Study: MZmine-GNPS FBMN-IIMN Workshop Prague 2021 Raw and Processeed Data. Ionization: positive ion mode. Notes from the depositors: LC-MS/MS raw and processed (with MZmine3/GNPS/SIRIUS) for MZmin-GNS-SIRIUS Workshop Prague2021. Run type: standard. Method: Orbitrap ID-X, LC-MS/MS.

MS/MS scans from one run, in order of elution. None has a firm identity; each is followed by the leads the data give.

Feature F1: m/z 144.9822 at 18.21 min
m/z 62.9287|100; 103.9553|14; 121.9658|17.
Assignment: Likely inorganic or metal-containing ion.

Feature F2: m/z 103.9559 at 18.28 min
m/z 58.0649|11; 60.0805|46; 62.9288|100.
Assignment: Likely inorganic or metal-containing ion. A better scan would help confirm this.

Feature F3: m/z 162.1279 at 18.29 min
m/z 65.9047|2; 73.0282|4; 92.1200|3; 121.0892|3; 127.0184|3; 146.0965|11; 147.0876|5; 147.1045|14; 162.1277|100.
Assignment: Best ion formula, uncertain: C11H16N+.
Chance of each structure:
  (4-ethenylphenyl)-trimethylazanium, C=Cc1ccc([N+](C)(C)C)cc1 as [M]+ (0.10)
  1,1,3-trimethyl-2,3-dihydroindol-1-ium, CC1C[N+](C)(C)c2ccccc21 as [M]+ (0.05)
  (2-ethenylphenyl)-trimethylazanium, C=Cc1ccccc1[N+](C)(C)C as [M]+ (0.04)
  2,5-dimethyl-5,6,7,8-tetrahydroquinoline, Cc1ccc2c(n1)CCCC2C as [M+H]+ (0.04)
  Cc1ccc2c(c1)CC[N+]2(C)C as [M]+ (in silico) (0.03)
  not listed (0.74)
Fragment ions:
  121.0892 = C8H11N+•
  146.0965 = C10H12N+ (CH4 lost)
  147.1045 = C10H13N+•
  162.1277 = precursor

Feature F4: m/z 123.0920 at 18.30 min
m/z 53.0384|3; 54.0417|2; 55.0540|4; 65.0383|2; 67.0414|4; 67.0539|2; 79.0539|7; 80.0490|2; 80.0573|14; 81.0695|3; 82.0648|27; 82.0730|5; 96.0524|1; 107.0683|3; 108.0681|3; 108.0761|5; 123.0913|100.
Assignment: No formula scored well. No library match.

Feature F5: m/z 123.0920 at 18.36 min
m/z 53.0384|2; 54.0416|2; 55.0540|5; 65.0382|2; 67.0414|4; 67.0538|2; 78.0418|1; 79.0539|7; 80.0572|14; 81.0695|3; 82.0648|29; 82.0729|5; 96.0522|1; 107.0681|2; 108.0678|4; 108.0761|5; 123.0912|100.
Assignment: No formula scored well. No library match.

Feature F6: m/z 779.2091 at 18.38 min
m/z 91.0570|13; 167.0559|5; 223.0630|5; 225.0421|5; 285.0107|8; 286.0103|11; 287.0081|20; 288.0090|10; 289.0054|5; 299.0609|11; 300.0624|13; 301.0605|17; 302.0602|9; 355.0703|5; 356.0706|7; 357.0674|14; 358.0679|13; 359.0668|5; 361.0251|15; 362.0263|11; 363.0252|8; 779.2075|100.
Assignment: No formula scored well. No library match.

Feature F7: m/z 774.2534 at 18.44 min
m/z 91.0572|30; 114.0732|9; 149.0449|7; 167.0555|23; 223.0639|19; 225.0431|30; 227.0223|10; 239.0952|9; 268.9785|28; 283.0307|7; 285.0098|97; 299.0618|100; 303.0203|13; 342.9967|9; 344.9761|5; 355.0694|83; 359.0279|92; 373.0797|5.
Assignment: Likely siloxane background ion.

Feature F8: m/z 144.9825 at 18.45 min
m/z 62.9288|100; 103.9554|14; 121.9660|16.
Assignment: Likely inorganic or metal-containing ion.

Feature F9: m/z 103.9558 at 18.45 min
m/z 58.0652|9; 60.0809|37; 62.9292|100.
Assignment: Likely inorganic or metal-containing ion. A better scan would help confirm this.

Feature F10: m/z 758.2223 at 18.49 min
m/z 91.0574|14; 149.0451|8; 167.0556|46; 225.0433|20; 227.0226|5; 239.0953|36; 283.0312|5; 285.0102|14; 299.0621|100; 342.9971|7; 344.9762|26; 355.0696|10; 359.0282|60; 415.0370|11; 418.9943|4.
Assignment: Likely siloxane background ion.

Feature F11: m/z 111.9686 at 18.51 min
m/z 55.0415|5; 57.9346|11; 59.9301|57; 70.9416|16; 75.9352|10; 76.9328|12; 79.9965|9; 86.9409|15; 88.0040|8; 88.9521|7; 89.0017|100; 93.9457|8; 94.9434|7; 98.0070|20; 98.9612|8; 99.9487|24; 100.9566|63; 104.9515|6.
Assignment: Likely inorganic or metal-containing ion.

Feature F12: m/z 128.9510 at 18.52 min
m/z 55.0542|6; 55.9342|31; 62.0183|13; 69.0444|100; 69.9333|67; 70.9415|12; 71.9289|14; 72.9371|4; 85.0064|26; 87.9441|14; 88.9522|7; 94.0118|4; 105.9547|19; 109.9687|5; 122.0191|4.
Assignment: Likely inorganic or metal-containing ion. A better scan would help confirm this.

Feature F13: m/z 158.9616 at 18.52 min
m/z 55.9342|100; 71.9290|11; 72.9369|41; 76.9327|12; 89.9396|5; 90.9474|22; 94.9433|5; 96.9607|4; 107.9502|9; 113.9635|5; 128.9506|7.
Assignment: Likely inorganic or metal-containing ion.

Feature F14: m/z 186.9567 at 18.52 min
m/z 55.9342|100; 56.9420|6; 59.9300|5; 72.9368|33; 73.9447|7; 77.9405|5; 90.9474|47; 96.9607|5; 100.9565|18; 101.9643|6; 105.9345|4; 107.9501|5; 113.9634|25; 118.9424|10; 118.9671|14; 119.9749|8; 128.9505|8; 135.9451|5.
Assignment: Likely inorganic or metal-containing ion.

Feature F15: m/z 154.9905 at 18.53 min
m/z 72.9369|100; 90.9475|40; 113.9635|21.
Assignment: Likely inorganic or metal-containing ion.

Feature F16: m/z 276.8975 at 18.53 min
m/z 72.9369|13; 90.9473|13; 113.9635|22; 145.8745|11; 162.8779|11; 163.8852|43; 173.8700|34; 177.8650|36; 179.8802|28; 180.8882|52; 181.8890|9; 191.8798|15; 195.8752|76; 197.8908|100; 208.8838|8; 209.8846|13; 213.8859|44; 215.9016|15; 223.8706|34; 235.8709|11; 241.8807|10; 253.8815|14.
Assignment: Likely inorganic or metal-containing ion.

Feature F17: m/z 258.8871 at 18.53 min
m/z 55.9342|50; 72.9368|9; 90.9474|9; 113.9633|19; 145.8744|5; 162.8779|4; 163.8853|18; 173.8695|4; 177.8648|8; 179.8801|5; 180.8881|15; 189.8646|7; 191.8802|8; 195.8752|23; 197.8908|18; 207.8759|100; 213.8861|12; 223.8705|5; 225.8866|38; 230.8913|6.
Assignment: Probably not a sample metabolite as such: iron adduct ion, FeC5HNO6S+.

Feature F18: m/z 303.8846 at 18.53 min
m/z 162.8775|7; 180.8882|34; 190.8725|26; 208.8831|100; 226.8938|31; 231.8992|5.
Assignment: Likely inorganic or metal-containing ion.

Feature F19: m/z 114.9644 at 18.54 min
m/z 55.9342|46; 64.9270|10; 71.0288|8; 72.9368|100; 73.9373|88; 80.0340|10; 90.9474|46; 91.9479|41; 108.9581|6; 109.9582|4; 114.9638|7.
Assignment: Likely inorganic or metal-containing ion.

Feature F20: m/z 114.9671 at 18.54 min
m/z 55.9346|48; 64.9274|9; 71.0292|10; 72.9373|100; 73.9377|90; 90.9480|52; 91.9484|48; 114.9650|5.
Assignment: Likely inorganic or metal-containing ion.

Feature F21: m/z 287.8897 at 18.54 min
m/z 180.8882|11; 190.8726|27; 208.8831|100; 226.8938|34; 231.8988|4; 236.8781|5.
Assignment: Likely inorganic or metal-containing ion.

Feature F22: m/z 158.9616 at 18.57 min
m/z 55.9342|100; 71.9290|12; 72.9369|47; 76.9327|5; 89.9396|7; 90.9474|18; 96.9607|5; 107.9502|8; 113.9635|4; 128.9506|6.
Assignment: Likely inorganic or metal-containing ion.
